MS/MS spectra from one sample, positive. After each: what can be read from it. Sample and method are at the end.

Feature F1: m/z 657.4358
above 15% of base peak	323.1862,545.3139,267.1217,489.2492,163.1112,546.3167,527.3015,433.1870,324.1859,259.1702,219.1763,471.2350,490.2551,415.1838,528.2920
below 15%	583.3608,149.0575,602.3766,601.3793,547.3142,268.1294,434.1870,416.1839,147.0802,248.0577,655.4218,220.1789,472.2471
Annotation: [M+H]+ of C39H60O8; a weak lead is CC(C)(C)c1cc(CCC(=O)OCC(CO)(CO)COC(=O)CCc2cc(C(C)(C)C)c(O)c(C(C)(C)C)c2)cc(C(C)(C)C)c1O or something close to it. Elutes at 9.7 min.
Annotated peaks: m/z 147.0802 C10H11O+; m/z 163.1112 C11H15O+; m/z 259.1702 C17H23O2+; m/z 267.1217 C14H19O5+; m/z 323.1862 C18H27O5+; m/z 324.1859 C25H24+•; m/z 433.1870 C23H29O8+; m/z 489.2492 C27H37O8+; m/z 527.3015 C31H43O7+; m/z 546.3167 C31H46O8+•; m/z 583.3608 C35H51O7+ (C4H10O lost)
Candidates for C39H60O8 [M+H]+, with the chance of each: CC(C)(C)c1cc(CCC(=O)OCC(CO)(CO)COC(=O)CCc2cc(C(C)(C)C)c(O)c(C(C)(C)C)c2)cc(C(C)(C)C)c1O: 0.35; CC(C)(C)c1cc(CCC(=O)OCC(C)(COC(=O)CCc2cc(C(C)(C)C)c(O)c(C(C)(C)C)c2)C(O)O)cc(C(C)(C)C)c1O: 0.04; not listed: 0.61

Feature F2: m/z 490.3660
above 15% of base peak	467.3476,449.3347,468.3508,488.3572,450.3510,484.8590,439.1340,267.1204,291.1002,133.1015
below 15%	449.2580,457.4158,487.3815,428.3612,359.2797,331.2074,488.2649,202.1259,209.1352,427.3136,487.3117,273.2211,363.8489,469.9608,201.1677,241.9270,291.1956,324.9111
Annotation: Small ions: 133.1015 C10H13+. Elutes at 9.8 min.

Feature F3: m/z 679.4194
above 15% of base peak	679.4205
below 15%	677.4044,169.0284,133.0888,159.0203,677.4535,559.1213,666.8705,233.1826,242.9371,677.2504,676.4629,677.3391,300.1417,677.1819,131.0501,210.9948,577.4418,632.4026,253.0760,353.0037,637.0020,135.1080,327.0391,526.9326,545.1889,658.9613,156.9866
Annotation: Best ion formula, uncertain: C39H60NaO8+. This ion alone may not settle the call. Elutes at 9.8 min.

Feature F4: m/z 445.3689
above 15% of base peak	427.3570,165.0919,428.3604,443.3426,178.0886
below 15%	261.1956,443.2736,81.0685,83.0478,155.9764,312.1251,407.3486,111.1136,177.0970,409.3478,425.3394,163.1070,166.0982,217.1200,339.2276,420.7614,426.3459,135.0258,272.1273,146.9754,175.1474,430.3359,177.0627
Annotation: Best ion formula, uncertain: C29H49O3+. Elutes at 9.8 min.

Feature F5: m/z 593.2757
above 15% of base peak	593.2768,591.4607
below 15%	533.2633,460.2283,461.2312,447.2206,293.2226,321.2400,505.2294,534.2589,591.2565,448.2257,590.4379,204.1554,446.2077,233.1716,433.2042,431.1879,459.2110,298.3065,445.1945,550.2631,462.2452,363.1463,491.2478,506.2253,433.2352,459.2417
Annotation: Best ion formula, uncertain: C35H37N4O5+. This scan alone may not settle the call. Elutes at 9.9 min.

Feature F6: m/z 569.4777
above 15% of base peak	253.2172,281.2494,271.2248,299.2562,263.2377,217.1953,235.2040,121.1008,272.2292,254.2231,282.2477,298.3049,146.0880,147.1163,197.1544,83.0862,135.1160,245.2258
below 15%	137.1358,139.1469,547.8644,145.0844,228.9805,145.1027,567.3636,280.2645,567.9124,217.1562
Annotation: Small ions: 147.1163 C11H15+, 121.1008 C9H13+. Elutes at 9.9 min.

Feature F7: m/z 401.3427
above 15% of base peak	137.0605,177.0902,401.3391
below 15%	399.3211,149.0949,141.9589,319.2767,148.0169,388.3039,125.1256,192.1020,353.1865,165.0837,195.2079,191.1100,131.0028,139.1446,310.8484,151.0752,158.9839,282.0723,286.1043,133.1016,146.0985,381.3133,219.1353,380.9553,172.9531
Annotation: Best ion formula, uncertain: C27H45O2+. This scan alone may not settle the call. Elutes at 10.0 min.
Annotated peaks: m/z 133.1016 C10H13+; m/z 137.0605 C8H9O2+; m/z 151.0752 C9H11O2+; m/z 177.0902 C11H13O2+; m/z 401.3391 precursor
Candidates for C27H44O2 [M+H]+, with the chance of each: CC(=CCCC(C)CCCC1(C)CCc2cc(O)cc(C)c2O1)CCCC(C)C: 0.16; CC(=CCCC1(C)CCc2cc(O)cc(C)c2O1)CCCC(C)CCCC(C)C: 0.13; CC(C)=CCCC(C)CCCC(C)CCCC1(C)CCc2cc(O)cc(C)c2O1: 0.10; Cc1cc(O)cc2c1OC(C)(C=CCC(C)CCCC(C)CCCC(C)C)CC2: 0.05; not listed: 0.56

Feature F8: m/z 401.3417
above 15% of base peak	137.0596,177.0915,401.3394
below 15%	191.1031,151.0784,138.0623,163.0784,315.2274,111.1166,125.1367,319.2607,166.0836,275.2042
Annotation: Best ion formula, uncertain: C27H45O2+. This scan alone may not settle the call. Elutes at 10.0 min.
Annotated peaks: m/z 137.0596 C8H9O2+; m/z 177.0915 C11H13O2+; m/z 401.3394 precursor
Candidates for C27H44O2 [M+H]+, with the chance of each: CC(C)=CCCC(C)CCCC(C)CCCC1(C)CCc2cc(O)cc(C)c2O1: 0.13; CC(=CCCC(C)CCCC1(C)CCc2cc(O)cc(C)c2O1)CCCC(C)C: 0.12; CC(=CCCC1(C)CCc2cc(O)cc(C)c2O1)CCCC(C)CCCC(C)C: 0.11; not listed: 0.64

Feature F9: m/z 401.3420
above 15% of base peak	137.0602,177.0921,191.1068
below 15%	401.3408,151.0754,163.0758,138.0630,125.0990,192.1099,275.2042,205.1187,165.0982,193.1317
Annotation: Best ion formula, uncertain: C27H45O2+. This scan alone may not settle the call. Elutes at 10.0 min.
Annotated peaks: m/z 137.0602 C8H9O2+; m/z 151.0754 C9H11O2+; m/z 163.0758 C10H11O2+; m/z 191.1068 C12H15O2+; m/z 401.3408 precursor
Candidates for C27H44O2 [M+H]+, with the chance of each: CC(=CCCC(C)CCCC1(C)CCc2cc(O)cc(C)c2O1)CCCC(C)C: 0.16; CC(=CCCC1(C)CCc2cc(O)cc(C)c2O1)CCCC(C)CCCC(C)C: 0.13; CC(C)=CCCC(C)CCCC(C)CCCC1(C)CCc2cc(O)cc(C)c2O1: 0.10; Cc1cc(O)cc2c1OC(C)(C=CCC(C)CCCC(C)CCCC(C)C)CC2: 0.05; not listed: 0.56

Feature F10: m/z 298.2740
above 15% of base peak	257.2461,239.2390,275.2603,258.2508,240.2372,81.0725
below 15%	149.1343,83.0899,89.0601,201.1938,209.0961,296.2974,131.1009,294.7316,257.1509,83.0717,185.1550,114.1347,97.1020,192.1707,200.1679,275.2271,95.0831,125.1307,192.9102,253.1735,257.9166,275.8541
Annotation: Ion formula C18H36NO2+; adduct and structure open. This scan alone may not settle the call. Elutes at 10.0 min.

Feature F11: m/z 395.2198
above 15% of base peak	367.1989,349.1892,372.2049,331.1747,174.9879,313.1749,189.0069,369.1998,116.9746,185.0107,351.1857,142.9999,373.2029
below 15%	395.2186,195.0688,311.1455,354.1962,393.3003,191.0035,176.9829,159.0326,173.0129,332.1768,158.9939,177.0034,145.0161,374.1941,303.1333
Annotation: No annotation. Elutes at 10.0 min.

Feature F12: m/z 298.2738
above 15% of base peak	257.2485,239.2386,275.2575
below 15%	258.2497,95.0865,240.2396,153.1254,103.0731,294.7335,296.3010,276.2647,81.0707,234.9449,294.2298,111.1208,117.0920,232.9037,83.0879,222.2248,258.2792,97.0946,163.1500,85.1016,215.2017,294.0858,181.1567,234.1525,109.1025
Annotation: Ion formula C18H36NO2+; adduct and structure open. This scan alone may not settle the call. Elutes at 10.0 min.
Annotated peaks: m/z 81.0707 C6H9+; m/z 85.1016 C6H13+; m/z 257.2485 C16H33O2+ (C2H3N lost)

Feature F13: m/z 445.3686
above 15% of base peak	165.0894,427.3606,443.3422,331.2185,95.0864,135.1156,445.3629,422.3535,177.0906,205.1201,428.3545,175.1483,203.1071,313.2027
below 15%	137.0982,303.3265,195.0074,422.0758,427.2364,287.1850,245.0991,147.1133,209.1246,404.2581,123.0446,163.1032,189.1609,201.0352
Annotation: Best ion formula, uncertain: C29H49O3+. This scan alone may not settle the call. Elutes at 10.0 min.

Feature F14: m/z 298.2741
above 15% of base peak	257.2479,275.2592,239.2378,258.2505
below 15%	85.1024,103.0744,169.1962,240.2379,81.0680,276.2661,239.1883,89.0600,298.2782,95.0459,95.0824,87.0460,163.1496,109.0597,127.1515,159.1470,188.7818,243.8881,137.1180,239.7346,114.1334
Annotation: Ion formula C18H36NO2+; adduct and structure open. This scan alone may not settle the call. Elutes at 10.0 min.
Annotated peaks: m/z 103.0744 C5H11O2+; m/z 239.2378 C16H31O+ (C2H5NO lost); m/z 257.2479 C16H33O2+ (C2H3N lost)

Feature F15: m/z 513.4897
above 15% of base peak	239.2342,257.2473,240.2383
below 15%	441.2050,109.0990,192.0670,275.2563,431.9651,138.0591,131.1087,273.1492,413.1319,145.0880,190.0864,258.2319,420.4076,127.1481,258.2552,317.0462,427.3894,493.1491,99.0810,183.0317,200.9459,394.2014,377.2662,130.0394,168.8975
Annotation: Possibly a dimer of the ion at 257.2473. Small ions: 130.0394 C7H4N3+, 127.1481 C9H19+, 99.0810 C6H11O+. Elutes at 10.1 min.

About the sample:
Organism or sample type: Mus musculus
Instrument: Bruker impact HD (Q-TOF)
Preparation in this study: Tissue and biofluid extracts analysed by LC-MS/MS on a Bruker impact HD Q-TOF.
Time: embryonic day 17.5
Treatment: saline (vehicle control)
Dataset: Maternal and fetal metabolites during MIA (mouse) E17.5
Keywords: Microbiome, pregnancy, fetomaternal
